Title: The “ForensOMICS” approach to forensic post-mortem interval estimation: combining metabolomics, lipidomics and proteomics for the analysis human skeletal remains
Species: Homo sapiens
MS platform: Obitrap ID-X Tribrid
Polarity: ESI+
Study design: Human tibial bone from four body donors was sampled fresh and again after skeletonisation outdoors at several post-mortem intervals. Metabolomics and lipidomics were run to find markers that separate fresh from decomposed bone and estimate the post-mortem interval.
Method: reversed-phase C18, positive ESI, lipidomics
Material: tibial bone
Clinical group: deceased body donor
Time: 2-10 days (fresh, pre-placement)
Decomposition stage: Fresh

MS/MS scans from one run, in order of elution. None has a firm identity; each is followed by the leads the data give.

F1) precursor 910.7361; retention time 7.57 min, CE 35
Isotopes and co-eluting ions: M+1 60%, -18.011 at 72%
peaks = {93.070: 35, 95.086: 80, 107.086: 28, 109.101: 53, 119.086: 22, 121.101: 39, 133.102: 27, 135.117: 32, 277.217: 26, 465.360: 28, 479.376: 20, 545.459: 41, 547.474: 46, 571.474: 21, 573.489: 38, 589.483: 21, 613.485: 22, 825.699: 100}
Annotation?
Fragments with one fitting formula: 133.102 C10H13+, 119.086 C9H11+, 109.101 C8H13+, 107.086 C8H11+, 95.086 C7H11+, 93.070 C7H9+.

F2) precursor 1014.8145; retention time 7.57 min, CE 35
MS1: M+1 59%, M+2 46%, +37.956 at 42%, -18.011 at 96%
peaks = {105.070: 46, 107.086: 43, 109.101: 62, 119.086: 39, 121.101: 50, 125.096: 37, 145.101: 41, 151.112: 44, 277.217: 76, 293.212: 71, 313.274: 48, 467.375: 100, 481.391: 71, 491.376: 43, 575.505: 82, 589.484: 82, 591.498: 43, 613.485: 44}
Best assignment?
Ion formula probably C65H108NO7+. Another ion of the same compound would help confirm this.
Annotated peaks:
m/z 591.498 C37H67O5+
m/z 589.484 C37H65O5+
m/z 575.505 C37H67O4+
m/z 467.375 C28H51O5+
m/z 313.274 C19H37O3+
m/z 293.212 C18H29O3+
m/z 277.217 C18H29O2+
m/z 151.112 C10H15O+
m/z 145.101 C11H13+
m/z 125.096 C8H13O+
m/z 119.086 C9H11+
m/z 109.101 C8H13+
m/z 107.086 C8H11+
m/z 105.070 C8H9+

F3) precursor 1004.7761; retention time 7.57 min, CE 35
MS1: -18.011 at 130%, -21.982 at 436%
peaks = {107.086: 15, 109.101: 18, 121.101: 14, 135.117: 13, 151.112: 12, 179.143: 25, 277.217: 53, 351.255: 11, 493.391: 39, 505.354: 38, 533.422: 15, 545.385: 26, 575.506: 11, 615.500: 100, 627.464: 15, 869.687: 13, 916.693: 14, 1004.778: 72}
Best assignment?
Fragments with one fitting formula: 151.112 C10H15O+, 109.101 C8H13+, 107.086 C8H11+.
